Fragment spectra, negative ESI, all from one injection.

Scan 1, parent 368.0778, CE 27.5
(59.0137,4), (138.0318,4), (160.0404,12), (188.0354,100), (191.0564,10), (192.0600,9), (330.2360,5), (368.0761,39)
Tentative composition C19H14NO7-. (p = 0.81).
Peak formulas, by exact mass: 368.0761 precursor; 188.0354 C10H6NO3-; 160.0404 C9H6NO2-; 59.0137 C2H3O2-

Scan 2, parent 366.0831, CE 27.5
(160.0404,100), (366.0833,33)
Likely formula C16H17NO9 ([M-H]-, ion C16H16NO9-). (p = 1.00).
Candidates for C16H17NO9 [M-H]-, with the chance of each: 35% Xanthurenate-8-O-glucoside, O=C(O)c1cc(O)c2cccc(OC3OC(CO)C(O)C(O)C3O)c2n1; 16% Zeanoside B, O=C(O)c1cc(=O)[nH]c2c(OC3OC(CO)C(O)C(O)C3O)cccc12; 3% O=C(O)c1cc(OC2OC(CO)C(O)C(O)C2O)nc2c(O)cccc12 (in silico); 46% something else
Peak formulas, by exact mass: 366.0833 precursor; 160.0404 C9H6NO2-

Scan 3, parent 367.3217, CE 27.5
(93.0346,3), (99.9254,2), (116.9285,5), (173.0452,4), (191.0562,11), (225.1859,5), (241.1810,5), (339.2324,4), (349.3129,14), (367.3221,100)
The ion is C23H43O3-.

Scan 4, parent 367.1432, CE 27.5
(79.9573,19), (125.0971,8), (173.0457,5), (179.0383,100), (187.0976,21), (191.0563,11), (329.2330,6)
Low-mass fragments fit 125.0971 C8H13O-. Formula candidates: C15H27O8S- 0.14. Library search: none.

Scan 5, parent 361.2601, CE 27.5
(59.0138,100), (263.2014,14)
Tentative composition C19H37O6-. (p = 0.52).
Peak formulas, by exact mass: 263.2014 C17H27O2- loss of C2H10O4; 59.0138 C2H3O2-

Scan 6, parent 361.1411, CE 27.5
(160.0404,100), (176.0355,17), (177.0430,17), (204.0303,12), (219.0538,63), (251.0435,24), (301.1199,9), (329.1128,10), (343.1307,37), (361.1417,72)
Likely formula C18H22N2O6 ([M-H]-, ion C18H21N2O6-). (p = 0.71).
Peak formulas, by exact mass: 361.1417 precursor; 343.1307 C18H19N2O5- loss of H2O; 301.1199 C16H17N2O4- loss of C2H4O2; 251.0435 C11H9NO6-•; 219.0538 C11H9NO4-•; 204.0303 C10H6NO4-; 177.0430 C9H7NO3-•; 176.0355 C9H6NO3-; 160.0404 C9H6NO2-

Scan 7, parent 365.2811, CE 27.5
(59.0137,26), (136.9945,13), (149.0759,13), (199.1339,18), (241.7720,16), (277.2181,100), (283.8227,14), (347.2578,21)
Low-mass fragments fit 59.0137 C2H3O2-. Formula candidates: C21H37N2O3- 0.44. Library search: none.

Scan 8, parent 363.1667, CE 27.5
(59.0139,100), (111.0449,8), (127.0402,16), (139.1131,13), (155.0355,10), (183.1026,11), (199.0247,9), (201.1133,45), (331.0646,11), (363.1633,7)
Neutral losses: C6H10O5 to 201.1133, C6H12O6 to 183.1026. Formula candidates: C16H27O9- 0.83. Under C16H27O9-: main product ions: 201.1133 C10H17O4-, 199.0247 C8H7O6-, 183.1026 C10H15O3-, 155.0355 C7H7O4-, 139.1131 C9H15O-, 127.0402 C6H7O3-, 111.0449 C6H7O2-, 59.0139 C2H3O2-. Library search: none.

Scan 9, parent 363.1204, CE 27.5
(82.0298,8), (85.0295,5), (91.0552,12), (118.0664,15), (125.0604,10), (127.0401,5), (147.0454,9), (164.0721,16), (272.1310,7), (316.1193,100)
Low-mass fragments fit 118.0664 C8H8N-, 91.0552 C7H7-, 82.0298 C4H4NO-. Formula candidates: C17H19N2O7- 0.33. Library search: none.

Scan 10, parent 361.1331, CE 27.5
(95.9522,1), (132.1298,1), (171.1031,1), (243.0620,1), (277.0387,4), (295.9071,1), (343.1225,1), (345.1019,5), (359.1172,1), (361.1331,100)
Neutral losses: H2O to 343.1225. Low-mass fragments fit 171.1031 C9H15O3-. Formula candidates: C16H25O7S- 0.11. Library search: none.

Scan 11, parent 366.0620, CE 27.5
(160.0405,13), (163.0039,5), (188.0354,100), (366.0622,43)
Tentative composition C19H12NO7-. (p = 0.85).
Peak formulas, by exact mass: 366.0622 precursor; 188.0354 C10H6NO3-; 160.0405 C9H6NO2-

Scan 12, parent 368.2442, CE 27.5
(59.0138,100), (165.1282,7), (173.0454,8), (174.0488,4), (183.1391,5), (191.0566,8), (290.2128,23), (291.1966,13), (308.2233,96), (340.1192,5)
Tentative composition C20H34NO5-. (p = 0.90).
Peak formulas, by exact mass: 308.2233 C18H30NO3- loss of C2H4O2; 291.1966 C18H27O3- loss of C2H7NO2; 290.2128 C18H28NO2- loss of C2H6O3; 183.1391 C11H19O2-; 173.0454 C7H9O5-; 165.1282 C11H17O-; 59.0138 C2H3O2-

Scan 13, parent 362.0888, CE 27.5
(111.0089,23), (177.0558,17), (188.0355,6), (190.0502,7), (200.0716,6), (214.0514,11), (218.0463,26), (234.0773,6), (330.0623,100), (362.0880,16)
Tentative composition C17H16NO8-. (p = 0.63).
Peak formulas, by exact mass: 362.0880 precursor; 330.0623 C16H12NO7- loss of CH4O; 234.0773 C12H12NO4-; 218.0463 C11H8NO4-; 214.0514 C12H8NO3-; 200.0716 C12H10NO2-; 190.0502 C10H8NO3-; 188.0355 C10H6NO3-; 177.0558 C10H9O3-; 111.0089 C5H3O3-

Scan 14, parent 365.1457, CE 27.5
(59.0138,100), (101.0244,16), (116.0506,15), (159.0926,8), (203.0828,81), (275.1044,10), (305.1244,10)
Neutral losses: C2H4O2 to 305.1244. Low-mass fragments fit 159.0926 C10H11N2-, 116.0506 C8H6N-, 101.0244 C4H5O3-, 59.0138 C2H3O2-. No confident formula. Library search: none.

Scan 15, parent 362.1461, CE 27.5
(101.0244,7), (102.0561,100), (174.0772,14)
Formula candidates: C15H24NO9- 0.83; C16H28NO4S2- 0.14. Under C15H24NO9-: peaks explained: 174.0772 C7H12NO4-, 102.0561 C4H8NO2-, 101.0244 C4H5O3-. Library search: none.

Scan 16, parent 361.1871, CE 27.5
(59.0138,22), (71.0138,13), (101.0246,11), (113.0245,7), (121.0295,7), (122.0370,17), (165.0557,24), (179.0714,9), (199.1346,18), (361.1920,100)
Neutral losses: C6H10O5 to 199.1346. Low-mass fragments fit 113.0245 C5H5O3-, 101.0246 C4H5O3-, 71.0138 C3H3O2-, 59.0138 C2H3O2-. No confident formula. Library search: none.

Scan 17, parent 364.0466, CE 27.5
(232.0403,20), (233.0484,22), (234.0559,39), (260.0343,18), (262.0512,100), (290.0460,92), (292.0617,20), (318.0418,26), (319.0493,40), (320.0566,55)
Tentative composition C19H10NO7-. (p = 0.90).
Peak formulas, by exact mass: 320.0566 C18H10NO5- loss of CO2; 292.0617 C17H10NO4- loss of C2O3; 234.0559 C15H8NO2-

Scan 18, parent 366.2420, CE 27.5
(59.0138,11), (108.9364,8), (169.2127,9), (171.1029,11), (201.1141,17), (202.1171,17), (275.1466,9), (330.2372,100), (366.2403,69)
Low-mass fragments fit 171.1029 C9H15O3-, 59.0138 C2H3O2-. No confident formula. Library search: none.

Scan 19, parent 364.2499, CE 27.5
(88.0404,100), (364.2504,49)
Likely formula C21H35NO4 ([M-H]-, ion C21H34NO4-). (p = 0.89).
Peak formulas, by exact mass: 364.2504 precursor; 88.0404 C3H6NO2-

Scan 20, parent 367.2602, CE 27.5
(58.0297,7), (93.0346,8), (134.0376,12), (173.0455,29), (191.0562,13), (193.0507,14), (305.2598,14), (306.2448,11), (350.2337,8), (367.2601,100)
Tentative composition C20H35N2O4-. (p = 0.64).
Peak formulas, by exact mass: 367.2601 precursor; 350.2337 C20H32NO4- loss of NH3; 306.2448 C19H32NO2- loss of CH3NO2; 305.2598 C19H33N2O- loss of CH2O3; 193.0507 C10H9O4-; 134.0376 C8H6O2-•; 93.0346 C6H5O-; 58.0297 C2H4NO-

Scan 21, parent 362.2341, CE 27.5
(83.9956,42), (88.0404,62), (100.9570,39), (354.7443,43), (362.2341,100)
Likely formula C21H33NO4 ([M-H]-, ion C21H32NO4-).

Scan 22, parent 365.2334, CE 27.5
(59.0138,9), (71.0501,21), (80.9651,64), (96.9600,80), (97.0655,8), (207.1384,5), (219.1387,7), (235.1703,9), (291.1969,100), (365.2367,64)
Low-mass fragments fit 71.0501 C4H7O-, 59.0138 C2H3O2-. No confident formula. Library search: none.

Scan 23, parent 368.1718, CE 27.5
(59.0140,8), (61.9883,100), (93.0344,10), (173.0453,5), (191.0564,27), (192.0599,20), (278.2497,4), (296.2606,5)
Tentative composition C18H26NO7-. (p = 0.82).
Peak formulas, by exact mass: 191.0564 C7H11O6-; 173.0453 C7H9O5-; 93.0344 C6H5O-; 59.0140 C2H3O2-

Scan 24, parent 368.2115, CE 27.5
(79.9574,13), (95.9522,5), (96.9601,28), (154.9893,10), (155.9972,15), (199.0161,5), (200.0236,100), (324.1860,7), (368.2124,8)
Tentative composition C16H34NO6S-. (p = 0.61).
Candidates for C16H35NO6S [M-H]-, with the chance of each: 6% CCCCCCCCCCCC[N+]([O-])(CCO)CCOS(=O)(=O)O (in silico); 4% CCCCCCCCCCCC[N+](CCO)(CCO)OS(=O)(=O)[O-] (in silico); 90% something else
Peak formulas, by exact mass: 368.2124 precursor; 324.1860 C14H30NO5S- loss of C2H4O; 200.0236 C4H10NO6S-; 155.9972 C2H6NO5S-; 96.9601 HO4S-

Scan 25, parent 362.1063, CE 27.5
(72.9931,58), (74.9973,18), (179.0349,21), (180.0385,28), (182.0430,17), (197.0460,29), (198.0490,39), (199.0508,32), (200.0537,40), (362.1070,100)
Neutral losses: C6H10O5 to 200.0537, C6H12O6 to 182.0430. Low-mass fragments fit 72.9931 C2HO3-. No confident formula. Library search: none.

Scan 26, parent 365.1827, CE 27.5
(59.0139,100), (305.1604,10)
Formula candidates: C16H29O9- 0.60. Under C16H29O9-: main product ions: 305.1604 C14H25O7-, 59.0139 C2H3O2-. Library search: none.

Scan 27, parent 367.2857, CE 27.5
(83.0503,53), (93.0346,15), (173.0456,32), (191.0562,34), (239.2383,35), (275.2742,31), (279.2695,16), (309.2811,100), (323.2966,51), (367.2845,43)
Tentative composition C22H39O4-. (p = 0.90).
Peak formulas, by exact mass: 367.2845 precursor; 323.2966 C21H39O2- loss of CO2; 309.2811 C20H37O2- loss of C2H2O2; 279.2695 C19H35O- loss of C3H4O3; 275.2742 C20H35- loss of C2H4O4; 239.2383 C16H31O-; 93.0346 C6H5O-; 83.0503 C5H7O-

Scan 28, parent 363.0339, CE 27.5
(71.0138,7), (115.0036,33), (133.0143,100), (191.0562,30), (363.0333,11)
Formula candidates: C9H16O13P- 0.78; C10H12N4O9P- 0.11. Under C9H16O13P-: fragment formulas: 191.0562 C7H11O6-, 133.0143 C4H5O5-, 115.0036 C4H3O4-, 71.0138 C3H3O2-. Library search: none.

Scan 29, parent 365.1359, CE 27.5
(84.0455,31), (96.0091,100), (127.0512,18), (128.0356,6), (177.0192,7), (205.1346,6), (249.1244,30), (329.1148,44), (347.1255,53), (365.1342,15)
Likely formula C17H22N2O7 ([M-H]-, ion C17H21N2O7-). (p = 0.78).
Peak formulas, by exact mass: 365.1342 precursor; 347.1255 C17H19N2O6- loss of H2O; 329.1148 C17H17N2O5- loss of 2 H2O; 249.1244 C13H17N2O3-; 205.1346 C12H17N2O-; 177.0192 C9H5O4-; 128.0356 C5H6NO3-; 127.0512 C5H7N2O2-; 96.0091 C4H2NO2-; 84.0455 C4H6NO-

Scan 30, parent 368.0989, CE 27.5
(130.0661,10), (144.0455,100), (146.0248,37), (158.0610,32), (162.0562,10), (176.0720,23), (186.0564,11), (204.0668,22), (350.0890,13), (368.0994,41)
Tentatively O=C(O)CC1(O)C(=O)N(C2OC(CO)C(O)C(O)C2O)c2ccccc21 or a related isomer (C16H19NO9, [M-H]-). (p = 0.52).
Candidates for C16H19NO9 [M-H]-, with the chance of each: 42% O=C(O)CC1(O)C(=O)N(C2OC(CO)C(O)C(O)C2O)c2ccccc21; 58% something else
Peak formulas, by exact mass: 368.0994 precursor; 350.0890 C16H16NO8- loss of H2O; 204.0668 C11H10NO3-; 186.0564 C11H8NO2-; 176.0720 C10H10NO2-; 162.0562 C9H8NO2-; 158.0610 C10H8NO-; 144.0455 C9H6NO-; 130.0661 C9H8N-

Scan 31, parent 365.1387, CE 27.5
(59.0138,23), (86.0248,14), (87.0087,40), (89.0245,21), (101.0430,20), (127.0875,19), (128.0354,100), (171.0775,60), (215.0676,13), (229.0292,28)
Tentative composition C14H25N2O7S-. Likely class: Carboxylic acids and derivatives. (p = 0.71).
Peak formulas, by exact mass: 215.0676 C8H11N2O5-; 171.0775 C7H11N2O3-; 128.0354 C5H6NO3-; 127.0875 C6H11N2O-; 101.0430 C5H9S-; 89.0245 C3H5O3-; 87.0087 C3H3O3-; 86.0248 C3H4NO2-; 59.0138 C2H3O2-

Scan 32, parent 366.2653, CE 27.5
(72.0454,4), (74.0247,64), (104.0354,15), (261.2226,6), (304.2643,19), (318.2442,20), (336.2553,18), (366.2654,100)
Tentatively the lipid FA 18:2 amide of serine (C21H37NO4, [M-H]-). (p = 0.60).
Peak formulas, by exact mass: 366.2654 precursor; 336.2553 C20H34NO3- loss of CH2O; 318.2442 C20H32NO2- loss of CH4O2; 304.2643 C20H34NO- loss of CH2O3; 261.2226 C18H29O-; 104.0354 C3H6NO3-; 74.0247 C2H4NO2-; 72.0454 C3H6NO-

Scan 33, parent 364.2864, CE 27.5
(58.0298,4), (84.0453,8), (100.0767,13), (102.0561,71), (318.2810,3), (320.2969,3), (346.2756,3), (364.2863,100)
Tentatively the lipid FA 18:2 amide of gamma-aminobutyric acid (C22H39NO3, [M-H]-). (p = 0.67).
Peak formulas, by exact mass: 364.2863 precursor; 346.2756 C22H36NO2- loss of H2O; 320.2969 C21H38NO- loss of CO2; 318.2810 C21H36NO- loss of CH2O2; 102.0561 C4H8NO2-; 100.0767 C5H10NO-; 84.0453 C4H6NO-; 58.0298 C2H4NO-

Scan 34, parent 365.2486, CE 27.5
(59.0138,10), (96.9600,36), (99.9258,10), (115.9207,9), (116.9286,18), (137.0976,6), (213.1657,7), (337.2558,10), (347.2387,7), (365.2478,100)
Neutral losses: H2O to 347.2387. Low-mass fragments fit 137.0976 C9H13O-, 59.0138 C2H3O2-. No confident formula. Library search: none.

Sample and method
Organism listed for the study: Coptis chinensis
Instrument: Q Exactive
Project: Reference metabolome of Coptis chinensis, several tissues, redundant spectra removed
